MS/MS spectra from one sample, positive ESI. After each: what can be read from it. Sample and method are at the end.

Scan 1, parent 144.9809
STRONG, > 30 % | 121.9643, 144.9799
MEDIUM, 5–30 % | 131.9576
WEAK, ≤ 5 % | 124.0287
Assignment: Ion formula probably C2H7ClO3P+. Much of the strong signal is not assigned to this ion. Retention 9.4 min.

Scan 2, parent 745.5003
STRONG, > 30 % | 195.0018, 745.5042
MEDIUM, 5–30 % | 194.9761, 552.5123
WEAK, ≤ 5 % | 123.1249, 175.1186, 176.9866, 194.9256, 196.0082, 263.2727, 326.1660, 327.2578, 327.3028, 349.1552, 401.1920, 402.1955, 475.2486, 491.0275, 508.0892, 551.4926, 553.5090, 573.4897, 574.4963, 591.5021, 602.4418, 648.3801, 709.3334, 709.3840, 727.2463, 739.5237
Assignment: C38H75NaO10P+; most likely C38H75O10P as [M+Na]+. No structure assigned. Class: Glycerophospholipids. Confidence 0.88. Retention 9.5 min.
Assigned peaks: 195.0018: C3H9NaO6P+; 745.5042: C38H75NaO10P+ (precursor)

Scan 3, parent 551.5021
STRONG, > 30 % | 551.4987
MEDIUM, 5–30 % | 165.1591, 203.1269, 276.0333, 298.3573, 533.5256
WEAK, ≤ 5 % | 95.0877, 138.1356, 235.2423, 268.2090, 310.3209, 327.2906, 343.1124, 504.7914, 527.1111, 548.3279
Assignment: Ion formula probably C35H67O4+. This scan alone may not settle the call. Retention 9.6 min.

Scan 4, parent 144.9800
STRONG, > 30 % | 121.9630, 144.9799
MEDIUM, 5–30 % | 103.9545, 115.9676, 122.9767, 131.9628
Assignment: Reads as inorganic or metal-containing ion. Confidence 0.80. Retention 9.6 min.

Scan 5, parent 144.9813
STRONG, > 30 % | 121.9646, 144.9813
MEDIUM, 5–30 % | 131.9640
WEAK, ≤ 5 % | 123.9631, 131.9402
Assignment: Reads as inorganic or metal-containing ion. Confidence 0.80. Retention 9.6 min.

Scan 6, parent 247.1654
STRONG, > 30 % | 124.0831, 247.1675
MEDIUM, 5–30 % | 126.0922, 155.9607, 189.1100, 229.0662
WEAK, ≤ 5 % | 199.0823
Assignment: Composition C12H19N6+; not identified further. This scan alone may not settle the call. Much of the strong signal is not assigned to this ion. Retention 9.6 min.

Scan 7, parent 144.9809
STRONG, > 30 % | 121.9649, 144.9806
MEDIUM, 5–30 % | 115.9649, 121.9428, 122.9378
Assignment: Ion formula probably C2H7ClO3P+. Retention 9.7 min.

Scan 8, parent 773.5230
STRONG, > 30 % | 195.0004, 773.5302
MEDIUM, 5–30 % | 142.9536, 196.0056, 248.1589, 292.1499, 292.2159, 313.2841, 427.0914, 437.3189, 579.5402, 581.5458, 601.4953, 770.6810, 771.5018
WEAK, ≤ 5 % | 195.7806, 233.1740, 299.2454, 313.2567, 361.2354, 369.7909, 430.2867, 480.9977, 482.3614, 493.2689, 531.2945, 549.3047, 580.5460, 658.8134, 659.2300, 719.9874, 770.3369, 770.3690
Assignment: Ion formula probably C40H79NaO10P+. This scan alone may not settle the call. Confidence 0.62. Retention 9.8 min.
Assigned peaks: 142.9536: C4O4P+; 773.5302: C40H79NaO10P+ (precursor)

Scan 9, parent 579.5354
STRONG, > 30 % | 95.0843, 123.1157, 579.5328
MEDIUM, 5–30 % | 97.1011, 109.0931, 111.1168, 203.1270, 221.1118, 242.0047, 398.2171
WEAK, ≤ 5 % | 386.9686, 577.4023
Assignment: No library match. Ranked ion formulas (unconfirmed): C37H71O4+ (score 0.40, explains 57%). Fragments with one fitting formula: 111.1168 C8H15+, 97.1011 C7H13+. Retention 9.8 min.

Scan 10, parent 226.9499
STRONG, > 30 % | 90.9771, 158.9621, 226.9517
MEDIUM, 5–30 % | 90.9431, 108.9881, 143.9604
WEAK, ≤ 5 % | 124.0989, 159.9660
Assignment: Likely salt cluster ion: C3HO4F3Na3+. Confidence 0.97. Retention 9.9 min.

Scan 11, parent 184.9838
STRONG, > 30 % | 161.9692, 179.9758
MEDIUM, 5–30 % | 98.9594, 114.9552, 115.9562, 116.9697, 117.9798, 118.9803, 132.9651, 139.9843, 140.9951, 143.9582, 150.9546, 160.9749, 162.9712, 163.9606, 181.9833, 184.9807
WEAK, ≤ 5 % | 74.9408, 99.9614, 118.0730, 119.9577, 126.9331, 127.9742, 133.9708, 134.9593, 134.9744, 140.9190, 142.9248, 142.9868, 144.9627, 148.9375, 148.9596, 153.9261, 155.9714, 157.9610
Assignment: Reads as inorganic or metal-containing ion. This scan alone may not settle the call. Confidence 0.78. Retention 9.9 min.

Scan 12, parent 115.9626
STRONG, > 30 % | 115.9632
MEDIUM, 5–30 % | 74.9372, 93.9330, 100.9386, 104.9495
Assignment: Reads as inorganic or metal-containing ion. This scan alone may not settle the call. Confidence 0.78. Retention 10.0 min.

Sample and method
Organism or sample type: Staphylococcus aureus
Instrument: maXis
Study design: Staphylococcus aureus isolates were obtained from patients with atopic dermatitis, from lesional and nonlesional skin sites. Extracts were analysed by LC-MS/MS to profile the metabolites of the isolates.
Clinical group: atopic dermatitis
Extract: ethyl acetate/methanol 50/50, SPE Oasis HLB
Material: bacterial isolate extract
Project: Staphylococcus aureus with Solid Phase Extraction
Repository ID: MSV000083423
